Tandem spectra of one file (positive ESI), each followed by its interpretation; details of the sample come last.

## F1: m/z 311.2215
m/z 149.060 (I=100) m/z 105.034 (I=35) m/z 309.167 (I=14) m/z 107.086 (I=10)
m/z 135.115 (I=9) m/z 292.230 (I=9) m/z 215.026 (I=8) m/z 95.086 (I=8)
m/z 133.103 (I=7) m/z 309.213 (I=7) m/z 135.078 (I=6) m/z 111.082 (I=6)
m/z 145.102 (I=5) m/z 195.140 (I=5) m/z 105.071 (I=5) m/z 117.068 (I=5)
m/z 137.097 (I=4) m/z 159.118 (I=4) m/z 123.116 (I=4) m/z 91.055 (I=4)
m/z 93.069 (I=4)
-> Ion formula probably C18H31O4+. Eluted at 4.1 min.
Peak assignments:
91.055 C7H7+
93.069 C7H9+
95.086 C7H11+
105.034 C7H5O+
105.071 C8H9+
107.086 C8H11+
111.082 C7H11O+
123.116 C9H15+
133.103 C10H13+
135.115 C10H15+
137.097 C9H13O+
145.102 C11H13+
149.060 C9H9O2+
159.118 C12H15+
195.140 C12H19O2+

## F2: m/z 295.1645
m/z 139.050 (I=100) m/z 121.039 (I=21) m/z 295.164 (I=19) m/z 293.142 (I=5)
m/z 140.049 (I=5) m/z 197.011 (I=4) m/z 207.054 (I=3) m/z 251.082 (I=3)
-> Ion C15H23N2O4+, likely [M+H]+ of C15H22N2O4; structure open. A better scan would help confirm this. Eluted at 3.3 min.
Peak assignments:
121.039 C6H5N2O+
139.050 C6H7N2O2+
140.049 C10H6N+
295.164 C15H23N2O4+ (precursor)

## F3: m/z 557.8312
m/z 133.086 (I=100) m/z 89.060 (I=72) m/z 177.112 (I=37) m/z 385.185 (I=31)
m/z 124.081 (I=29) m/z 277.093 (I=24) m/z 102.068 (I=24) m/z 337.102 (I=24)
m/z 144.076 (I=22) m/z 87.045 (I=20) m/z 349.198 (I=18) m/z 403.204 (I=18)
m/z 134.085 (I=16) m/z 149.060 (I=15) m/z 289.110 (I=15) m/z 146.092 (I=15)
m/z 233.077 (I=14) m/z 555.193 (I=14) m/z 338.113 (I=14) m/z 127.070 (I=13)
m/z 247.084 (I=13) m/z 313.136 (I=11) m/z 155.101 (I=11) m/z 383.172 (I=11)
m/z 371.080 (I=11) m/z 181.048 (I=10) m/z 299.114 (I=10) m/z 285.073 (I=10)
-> Fragments with one fitting formula: 89.060 C4H9O2+, 87.045 C4H7O2+. Eluted at 4.0 min.

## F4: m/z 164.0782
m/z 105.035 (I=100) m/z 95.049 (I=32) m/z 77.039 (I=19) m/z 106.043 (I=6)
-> Ion formula probably C10H11O2+. The selected precursor is its M+1 isotope peak. Eluted at 4.4 min.

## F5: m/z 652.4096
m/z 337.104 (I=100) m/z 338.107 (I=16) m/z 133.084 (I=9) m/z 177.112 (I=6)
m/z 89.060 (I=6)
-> Ion formula probably C28H62NO15+. Eluted at 3.5 min.

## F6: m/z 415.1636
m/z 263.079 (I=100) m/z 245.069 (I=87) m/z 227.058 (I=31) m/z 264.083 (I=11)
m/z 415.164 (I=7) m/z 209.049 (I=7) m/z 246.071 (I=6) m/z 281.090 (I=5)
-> Ion formula probably C19H27O10+. May be an in-source fragment. Much of the strong signal is not assigned to this ion. Eluted at 3.5 min.

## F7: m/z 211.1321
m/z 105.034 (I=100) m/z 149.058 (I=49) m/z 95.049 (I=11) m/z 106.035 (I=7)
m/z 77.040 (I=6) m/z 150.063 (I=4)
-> Ion C12H19O3+, likely [M+H]+ of C12H18O3; structure open. A better scan would help confirm this. Eluted at 4.3 min.
Peak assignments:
77.040 C6H5+
95.049 C6H7O+
105.034 C7H5O+
149.058 C9H9O2+ (C3H10O lost)

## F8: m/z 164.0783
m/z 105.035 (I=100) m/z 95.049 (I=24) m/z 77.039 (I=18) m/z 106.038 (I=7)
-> Composition C10H11O2+; not identified further. The selected precursor is its M+1 isotope peak. Eluted at 4.4 min.

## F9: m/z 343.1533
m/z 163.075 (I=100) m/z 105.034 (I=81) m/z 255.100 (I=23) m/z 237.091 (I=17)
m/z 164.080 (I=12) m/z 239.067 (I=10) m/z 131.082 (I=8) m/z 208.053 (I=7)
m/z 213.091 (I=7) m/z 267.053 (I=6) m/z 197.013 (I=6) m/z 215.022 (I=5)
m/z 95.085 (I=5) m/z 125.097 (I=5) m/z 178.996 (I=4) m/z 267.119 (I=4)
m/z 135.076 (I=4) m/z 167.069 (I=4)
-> Ion C20H23O5+, likely [M+H]+ of C20H22O5; structure open. Eluted at 4.4 min.
Candidates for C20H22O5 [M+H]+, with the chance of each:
Di(propylene glycol) dibenzoate, CC(COCC(C)OC(=O)c1ccccc1)OC(=O)c1ccccc1, p=0.30
2-(2-benzoyloxypropoxy)propyl benzoate, CC(COC(=O)c1ccccc1)OCC(C)OC(=O)c1ccccc1, p=0.16
3-(3-benzoyloxypropoxy)propyl benzoate, O=C(OCCCOCCCOC(=O)c1ccccc1)c1ccccc1, p=0.12
2-(1-benzoyloxypropan-2-yloxy)propyl benzoate, CC(COC(=O)c1ccccc1)OC(C)COC(=O)c1ccccc1, p=0.08
something else, p=0.34
Peak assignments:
95.085 C7H11+
105.034 C7H5O+
125.097 C8H13O+
163.075 C10H11O2+
213.091 C14H13O2+
237.091 C16H13O2+
239.067 C15H11O3+
255.100 C16H15O3+ (C4H8O2 lost)
267.119 C14H19O5+ (C6H4 lost)

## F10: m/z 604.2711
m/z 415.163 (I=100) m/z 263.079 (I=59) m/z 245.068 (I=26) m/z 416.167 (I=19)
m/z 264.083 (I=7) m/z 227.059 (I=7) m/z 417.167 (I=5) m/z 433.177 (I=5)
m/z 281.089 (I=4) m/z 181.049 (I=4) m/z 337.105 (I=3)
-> Ion formula probably C30H39N5NaO7+. Another ion of the same compound would help confirm this. Eluted at 3.5 min.

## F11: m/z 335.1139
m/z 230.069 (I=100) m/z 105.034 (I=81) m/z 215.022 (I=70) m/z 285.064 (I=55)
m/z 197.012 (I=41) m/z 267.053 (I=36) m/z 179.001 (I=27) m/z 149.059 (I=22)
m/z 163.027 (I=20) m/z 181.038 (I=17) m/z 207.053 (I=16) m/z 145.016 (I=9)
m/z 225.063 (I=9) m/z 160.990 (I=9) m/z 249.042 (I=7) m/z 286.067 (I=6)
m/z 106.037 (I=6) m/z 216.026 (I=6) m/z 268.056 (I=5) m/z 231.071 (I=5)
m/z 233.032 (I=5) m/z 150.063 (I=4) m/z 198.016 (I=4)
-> Reads as metal adduct ion. Eluted at 3.7 min.

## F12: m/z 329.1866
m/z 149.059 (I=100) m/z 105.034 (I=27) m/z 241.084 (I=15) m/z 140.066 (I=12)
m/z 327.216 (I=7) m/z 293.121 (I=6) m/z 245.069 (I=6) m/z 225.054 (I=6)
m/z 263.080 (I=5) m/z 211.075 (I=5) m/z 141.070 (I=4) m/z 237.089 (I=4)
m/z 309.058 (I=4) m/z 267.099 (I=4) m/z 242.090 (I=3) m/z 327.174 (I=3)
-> Formula candidates: C19H25N2O3+ (52% of fragment height). Eluted at 3.5 min.

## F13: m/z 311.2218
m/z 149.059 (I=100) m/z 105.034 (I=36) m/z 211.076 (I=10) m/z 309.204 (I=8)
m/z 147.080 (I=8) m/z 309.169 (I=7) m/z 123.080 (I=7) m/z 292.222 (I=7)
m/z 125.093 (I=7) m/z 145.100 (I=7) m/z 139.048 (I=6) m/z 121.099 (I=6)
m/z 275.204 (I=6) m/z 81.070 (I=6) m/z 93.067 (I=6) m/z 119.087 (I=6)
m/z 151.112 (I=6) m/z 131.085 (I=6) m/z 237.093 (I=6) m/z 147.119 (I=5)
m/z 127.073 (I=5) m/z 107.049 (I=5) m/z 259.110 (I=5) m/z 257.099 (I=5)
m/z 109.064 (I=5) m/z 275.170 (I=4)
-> Ion formula probably C18H31O4+. Eluted at 4.1 min.
Peak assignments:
81.070 C6H9+
105.034 C7H5O+
107.049 C7H7O+
109.064 C7H9O+
119.087 C9H11+
123.080 C8H11O+
131.085 C10H11+
145.100 C11H13+
147.080 C10H11O+
149.059 C9H9O2+
151.112 C10H15O+

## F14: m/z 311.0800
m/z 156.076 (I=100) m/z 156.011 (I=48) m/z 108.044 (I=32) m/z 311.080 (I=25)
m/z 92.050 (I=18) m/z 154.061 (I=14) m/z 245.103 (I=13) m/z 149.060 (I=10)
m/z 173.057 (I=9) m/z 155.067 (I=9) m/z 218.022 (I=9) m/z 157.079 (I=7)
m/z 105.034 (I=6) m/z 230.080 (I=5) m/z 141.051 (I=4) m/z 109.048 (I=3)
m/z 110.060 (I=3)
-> [M+H]+ of C12H14N4O4S, probably Sulfadimethoxine, COc1cc(NS(=O)(=O)c2ccc(N)cc2)nc(OC)n1. Eluted at 3.8 min.
Candidates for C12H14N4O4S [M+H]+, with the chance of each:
Sulfadimethoxine, COc1cc(NS(=O)(=O)c2ccc(N)cc2)nc(OC)n1, p=0.78
sulphamoprine, COc1cc(OC)nc(NS(=O)(=O)c2ccc(N)cc2)n1, p=0.09
Sulfadoxine, COc1ncnc(NS(=O)(=O)c2ccc(N)cc2)c1OC, p=0.05
something else, p=0.08
Peak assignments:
92.050 C6H6N+
105.034 C7H5O+
108.044 C6H6NO+
149.060 C9H9O2+
154.061 C6H8N3O2+
156.011 C6H6NO2S+
156.076 C6H10N3O2+
173.057 C6H9N2O4+
245.103 C12H13N4O2+ (H2O2S lost)
311.080 C12H15N4O4S+ (precursor)

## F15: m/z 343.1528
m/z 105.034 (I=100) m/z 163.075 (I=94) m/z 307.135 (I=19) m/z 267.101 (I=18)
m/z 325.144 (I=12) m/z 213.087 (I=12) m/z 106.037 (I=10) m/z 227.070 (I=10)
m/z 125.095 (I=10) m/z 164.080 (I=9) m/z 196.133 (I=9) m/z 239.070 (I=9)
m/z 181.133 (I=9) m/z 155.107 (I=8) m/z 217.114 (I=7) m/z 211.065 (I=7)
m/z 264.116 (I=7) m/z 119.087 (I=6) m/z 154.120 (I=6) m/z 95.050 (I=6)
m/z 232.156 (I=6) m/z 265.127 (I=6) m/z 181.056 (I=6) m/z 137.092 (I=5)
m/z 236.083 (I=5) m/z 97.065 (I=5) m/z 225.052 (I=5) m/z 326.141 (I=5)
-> Ion C20H23O5+, likely [M+H]+ of C20H22O5; structure open. Eluted at 4.1 min.
Candidates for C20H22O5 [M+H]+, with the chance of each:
Di(propylene glycol) dibenzoate, CC(COCC(C)OC(=O)c1ccccc1)OC(=O)c1ccccc1, p=0.21
3-(3-benzoyloxypropoxy)propyl benzoate, O=C(OCCCOCCCOC(=O)c1ccccc1)c1ccccc1, p=0.04
something else, p=0.75
Peak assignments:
95.050 C6H7O+
97.065 C6H9O+
105.034 C7H5O+
119.087 C9H11+
125.095 C8H13O+
155.107 C9H15O2+
163.075 C10H11O2+
225.052 C14H9O3+
227.070 C14H11O3+
239.070 C15H11O3+
267.101 C17H15O3+ (C3H8O2 lost)
307.135 C20H19O3+ (2 H2O lost)
325.144 C20H21O4+ (H2O lost)

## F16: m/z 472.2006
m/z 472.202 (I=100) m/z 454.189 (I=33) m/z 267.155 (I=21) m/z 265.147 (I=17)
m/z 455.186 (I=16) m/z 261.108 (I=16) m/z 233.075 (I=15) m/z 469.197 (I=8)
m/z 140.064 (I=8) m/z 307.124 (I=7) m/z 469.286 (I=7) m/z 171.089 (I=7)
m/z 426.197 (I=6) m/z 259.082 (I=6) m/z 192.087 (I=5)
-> Losses from the precursor: H2O to 454.189, CH2O2 to 426.197. Eluted at 3.3 min.

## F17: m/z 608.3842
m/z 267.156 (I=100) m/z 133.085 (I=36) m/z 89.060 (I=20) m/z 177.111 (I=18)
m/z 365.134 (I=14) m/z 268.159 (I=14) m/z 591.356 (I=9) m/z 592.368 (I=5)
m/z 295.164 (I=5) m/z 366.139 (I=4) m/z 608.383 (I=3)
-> [M+NH4]+ of C26H54O14, probably HO-PEG13-OH, OCCOCCOCCOCCOCCOCCOCCOCCOCCOCCOCCOCCOCCO. Likely class: Organooxygen compounds. Eluted at 3.4 min.
Candidates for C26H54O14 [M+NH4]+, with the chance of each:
HO-PEG13-OH, OCCOCCOCCOCCOCCOCCOCCOCCOCCOCCOCCOCCOCCO, p=0.71
something else, p=0.29
Peak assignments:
89.060 C4H9O2+
133.085 C6H13O3+
177.111 C8H17O4+
267.156 C15H23O4+
591.356 C26H55O14+ (NH3 lost)
608.383 C26H58NO14+ (precursor)

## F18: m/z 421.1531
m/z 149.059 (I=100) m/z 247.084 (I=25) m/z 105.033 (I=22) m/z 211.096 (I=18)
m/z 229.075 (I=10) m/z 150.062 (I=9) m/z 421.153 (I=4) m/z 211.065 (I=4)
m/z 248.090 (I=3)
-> Formula candidates: C19H25N4O5S+ (100% of fragment height). Eluted at 3.8 min.

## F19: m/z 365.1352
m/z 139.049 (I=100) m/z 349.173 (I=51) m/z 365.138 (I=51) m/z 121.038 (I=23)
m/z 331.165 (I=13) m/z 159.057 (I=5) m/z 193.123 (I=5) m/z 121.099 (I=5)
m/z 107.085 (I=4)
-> Ion formula probably C20H22NaO5+. Another ion of the same compound would help confirm this. Much of the strong signal is not assigned to this ion. Eluted at 3.3 min.

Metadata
Sample origin: Homo sapiens
MS platform: maXis
Preparation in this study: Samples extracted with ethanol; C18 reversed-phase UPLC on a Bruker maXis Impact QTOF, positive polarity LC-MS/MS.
Method: C18 RP-UPLC maXis Impact positive mode
Clinical group: healthy late preterm infant
Material: skin swab
Keywords: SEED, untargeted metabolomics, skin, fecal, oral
